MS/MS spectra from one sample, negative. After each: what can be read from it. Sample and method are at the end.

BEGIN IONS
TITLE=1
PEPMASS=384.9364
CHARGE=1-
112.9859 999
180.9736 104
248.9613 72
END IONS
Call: Likely salt cluster ion: C6O6F9Na2-. Retention time: 7.5 min. Collision energy 37.

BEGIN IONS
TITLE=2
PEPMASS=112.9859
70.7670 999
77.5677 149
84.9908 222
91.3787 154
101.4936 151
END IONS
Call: The ion is C2F3O2-. A better scan would help confirm this. Some main peaks are unassigned, so the spectrum may be mixed. Retention time: 7.5 min. Collision energy 37.

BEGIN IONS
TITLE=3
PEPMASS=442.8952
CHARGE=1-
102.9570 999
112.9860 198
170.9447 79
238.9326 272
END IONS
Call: Reads as inorganic or metal-containing ion. Retention time: 7.5 min. Collision energy 37.

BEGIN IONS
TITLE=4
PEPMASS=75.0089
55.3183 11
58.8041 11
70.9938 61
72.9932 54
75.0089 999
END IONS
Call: The ion is C2H3O3-. A better scan would help confirm this. Retention time: 7.5 min. Collision energy 37.

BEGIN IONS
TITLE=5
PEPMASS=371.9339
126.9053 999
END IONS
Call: Reads as inorganic or metal-containing ion. Retention time: 7.5 min. Collision energy 37.

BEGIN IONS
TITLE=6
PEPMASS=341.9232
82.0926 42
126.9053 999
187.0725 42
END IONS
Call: Reads as inorganic or metal-containing ion. Retention time: 7.5 min. Collision energy 37.

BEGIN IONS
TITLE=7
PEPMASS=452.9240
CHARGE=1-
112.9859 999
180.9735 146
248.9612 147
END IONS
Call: Reads as inorganic or metal-containing ion. Retention time: 7.5 min. Collision energy 37.

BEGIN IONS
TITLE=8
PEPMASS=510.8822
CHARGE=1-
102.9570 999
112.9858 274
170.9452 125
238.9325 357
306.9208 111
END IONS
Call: Reads as inorganic or metal-containing ion. Retention time: 7.6 min. Collision energy 37.

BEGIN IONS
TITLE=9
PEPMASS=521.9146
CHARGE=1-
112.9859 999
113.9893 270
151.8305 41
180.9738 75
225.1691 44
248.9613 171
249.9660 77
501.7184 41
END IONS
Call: Reads as inorganic or metal-containing ion. Retention time: 7.6 min. Collision energy 37.

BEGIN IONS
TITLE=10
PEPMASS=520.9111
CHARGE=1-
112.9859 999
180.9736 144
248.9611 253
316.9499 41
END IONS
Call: Reads as inorganic or metal-containing ion. Retention time: 7.6 min. Collision energy 37.

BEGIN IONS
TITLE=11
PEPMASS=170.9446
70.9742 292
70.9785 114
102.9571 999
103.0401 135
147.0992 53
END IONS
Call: Reads as inorganic or metal-containing ion. Retention time: 7.6 min. Collision energy 37.

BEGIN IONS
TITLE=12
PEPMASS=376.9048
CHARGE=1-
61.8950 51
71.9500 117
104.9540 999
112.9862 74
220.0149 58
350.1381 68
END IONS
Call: Reads as inorganic or metal-containing ion. Retention time: 7.6 min. Collision energy 37.

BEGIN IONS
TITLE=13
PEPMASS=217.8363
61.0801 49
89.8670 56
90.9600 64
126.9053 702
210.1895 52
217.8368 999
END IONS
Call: Reads as inorganic or metal-containing ion. Retention time: 7.6 min. Collision energy 37.

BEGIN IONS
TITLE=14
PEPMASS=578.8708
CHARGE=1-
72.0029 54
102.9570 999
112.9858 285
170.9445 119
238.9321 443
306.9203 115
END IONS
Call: Reads as inorganic or metal-containing ion. Retention time: 7.6 min. Collision energy 37.

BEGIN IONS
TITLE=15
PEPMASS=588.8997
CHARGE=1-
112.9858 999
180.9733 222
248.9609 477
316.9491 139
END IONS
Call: Reads as inorganic or metal-containing ion. Retention time: 7.6 min. Collision energy 37.

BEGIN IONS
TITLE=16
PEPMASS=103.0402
59.0138 999 C2H3O2- (loss of C2H4O)
59.8745 66
69.7854 89
71.6566 91
71.6598 113
74.9621 180
88.5872 84
96.3822 80
END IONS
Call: The ion is C4H7O3-. The spectrum may be mixed. Retention time: 7.6 min. Collision energy 37.

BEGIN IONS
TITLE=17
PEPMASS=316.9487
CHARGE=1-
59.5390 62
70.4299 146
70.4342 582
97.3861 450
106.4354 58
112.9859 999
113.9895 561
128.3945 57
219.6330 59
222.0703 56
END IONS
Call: Reads as inorganic or metal-containing ion. A better scan would help confirm this. Retention time: 7.7 min. Collision energy 37.

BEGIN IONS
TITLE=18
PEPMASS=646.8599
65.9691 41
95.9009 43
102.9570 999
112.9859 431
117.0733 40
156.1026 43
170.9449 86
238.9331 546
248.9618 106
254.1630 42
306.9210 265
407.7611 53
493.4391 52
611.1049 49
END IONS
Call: Reads as inorganic or metal-containing ion. Retention time: 7.7 min. Collision energy 37.

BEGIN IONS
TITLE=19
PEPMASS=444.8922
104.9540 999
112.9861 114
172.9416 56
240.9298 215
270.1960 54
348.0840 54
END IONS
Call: Reads as inorganic or metal-containing ion. Retention time: 7.7 min. Collision energy 37.

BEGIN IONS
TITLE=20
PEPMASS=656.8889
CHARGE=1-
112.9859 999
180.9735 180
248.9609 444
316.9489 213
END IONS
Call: Reads as inorganic or metal-containing ion. Retention time: 7.7 min. Collision energy 37.

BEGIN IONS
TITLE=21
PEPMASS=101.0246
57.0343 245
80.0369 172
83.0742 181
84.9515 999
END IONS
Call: Ion C4H5O3-, likely [M-H]- of C4H6O3; structure open. The spectrum may be mixed. Retention time: 7.7 min. Collision energy 37.

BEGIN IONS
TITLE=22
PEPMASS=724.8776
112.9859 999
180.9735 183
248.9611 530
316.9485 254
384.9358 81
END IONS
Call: Likely salt cluster ion: C11H7O18F6Na8-. Retention time: 7.7 min. Collision energy 37.

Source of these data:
Organism: Mus musculus
Mass spectrometer: Thermo Q Exactive Plus Orbitrap
Treatment: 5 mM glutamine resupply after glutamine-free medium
Genotype: GLS2 knockout
Time: 60 min after glutamine
Material: primary hepatocytes
Run details: chromatography: Other; HILICpak VT50 2D column (150 mm x 2.0 mm, 5 µm particle size, Shodex, Japan)
Dataset: GLS2KO vs WT mouse hepatocytes
